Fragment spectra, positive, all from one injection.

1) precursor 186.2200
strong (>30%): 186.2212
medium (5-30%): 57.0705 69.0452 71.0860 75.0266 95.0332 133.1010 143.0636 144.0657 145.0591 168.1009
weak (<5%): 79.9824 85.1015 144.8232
Ion formula C12H28N+; adduct and structure open. Eluted at 842 s.

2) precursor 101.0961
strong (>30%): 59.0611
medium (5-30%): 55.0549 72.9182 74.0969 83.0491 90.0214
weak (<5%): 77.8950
Best ion formula, uncertain: C6H13O+. A better scan would help confirm this. Some main peaks are unassigned, so the spectrum may be mixed. Eluted at 841 s.

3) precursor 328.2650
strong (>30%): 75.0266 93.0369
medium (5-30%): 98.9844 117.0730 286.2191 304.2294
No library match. Formula candidates: C19H38NOS+, score 0.90. The first would be C19H37NOS as [M+H]+. If C19H38NOS+: peaks explained: 286.2191 C16H32NOS+, 117.0730 C6H13S+, 93.0369 C3H9OS+, 75.0266 C3H7S+. Losses from the precursor: C3H6 to 286.2191. Eluted at 837 s.

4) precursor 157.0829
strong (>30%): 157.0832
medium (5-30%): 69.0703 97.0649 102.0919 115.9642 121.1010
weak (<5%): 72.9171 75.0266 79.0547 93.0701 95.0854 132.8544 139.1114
Best ion formula, uncertain: C6H14NaO3+. Another ion of the same compound would help confirm this. Eluted at 842 s.

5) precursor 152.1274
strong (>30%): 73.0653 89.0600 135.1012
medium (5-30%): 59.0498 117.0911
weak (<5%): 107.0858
[M+NH4]+ of C6H14O3, probably 2-(2-Ethoxyethoxy)ethanol, CCOCCOCCO. Class: Organooxygen compounds. (p = 0.80). Eluted at 838 s.
Candidates for C6H14O3 [M+NH4]+, with the chance of each: 2-(2-Ethoxyethoxy)ethanol, CCOCCOCCO: 0.80; something else: 0.20
Peaks: 59.0498 C3H7O+ (loss of C3H11NO2); 73.0653 C4H9O+ (*CCOCC); 89.0600 C4H9O2+ (loss of C2H9NO); 117.0911 C6H13O2+ (loss of H2O + NH3); 135.1012 C6H15O3+ (loss of NH3)

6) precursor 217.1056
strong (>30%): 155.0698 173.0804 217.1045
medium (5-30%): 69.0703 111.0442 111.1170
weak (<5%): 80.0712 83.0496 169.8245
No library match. Formula candidates: C10H17O5+, score 0.68. The first would be C10H16O5 as [M+H]+. If C10H17O5+: main product ions: 173.0804 C8H13O4+, 155.0698 C8H11O3+, 111.1170 C8H15+, 111.0442 C6H7O2+, 83.0496 C5H7O+, 69.0703 C5H9+. Eluted at 840 s.

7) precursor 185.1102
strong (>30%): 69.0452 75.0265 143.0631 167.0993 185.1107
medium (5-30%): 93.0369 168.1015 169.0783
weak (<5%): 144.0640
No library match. Formula: undetermined. Losses from the precursor: H2O to 167.0993, C3H6 to 143.0631. Small ions: 69.0452 C3H5N2+. Eluted at 833 s.

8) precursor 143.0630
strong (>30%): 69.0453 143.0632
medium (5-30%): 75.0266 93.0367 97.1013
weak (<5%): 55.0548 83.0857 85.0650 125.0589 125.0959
C6H11N2S+; most likely C6H10N2S as [M+H]+. No structure assigned. A better scan would help confirm this. (p = 0.81). Eluted at 835 s.
Candidates for C6H10N2S [M+H]+, with the chance of each: 3-imidazol-1-ylpropane-1-thiol, SCCCn1ccnc1: 0.43; 1-imidazol-1-ylpropane-2-thiol, CC(S)Cn1ccnc1: 0.03; something else: 0.54
Peaks: 55.0548 C4H7+ (loss of C2H4N2S); 69.0453 C3H5N2+ (loss of C3H6S); 75.0266 C3H7S+ (loss of C3H4N2); 83.0857 C6H11+ (loss of N2S); 143.0632 C6H11N2S+ precursor

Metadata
Listed for the study as a whole: Bacteria, Fungi
Instrument: Q Exactive Plus
This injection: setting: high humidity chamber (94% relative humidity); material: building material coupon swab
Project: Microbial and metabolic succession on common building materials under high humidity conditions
